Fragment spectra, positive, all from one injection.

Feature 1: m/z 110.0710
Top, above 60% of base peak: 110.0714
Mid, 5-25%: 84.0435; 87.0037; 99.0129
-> Best ion formula, uncertain: C5H8N3+. It comes off at 8.9 min.

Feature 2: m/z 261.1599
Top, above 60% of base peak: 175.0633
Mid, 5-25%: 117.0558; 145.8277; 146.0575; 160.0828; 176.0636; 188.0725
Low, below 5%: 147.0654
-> Formula candidates: C15H21N2O2+ 0.12. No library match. It comes off at 8.3 min.

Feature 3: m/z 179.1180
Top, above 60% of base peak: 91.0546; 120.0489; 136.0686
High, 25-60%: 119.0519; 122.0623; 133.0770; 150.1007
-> Best ion formula, uncertain: C10H15N2O+. It comes off at 9.6 min.

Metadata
Species: Homo sapiens
Instrument: maXis impact HD
Preparation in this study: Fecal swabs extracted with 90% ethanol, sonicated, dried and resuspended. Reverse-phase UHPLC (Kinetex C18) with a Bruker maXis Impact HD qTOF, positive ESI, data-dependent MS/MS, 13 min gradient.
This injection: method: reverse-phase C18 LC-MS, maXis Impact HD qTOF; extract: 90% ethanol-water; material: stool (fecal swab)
Title: American Gut Phase 1 - Metabolomics
Accession: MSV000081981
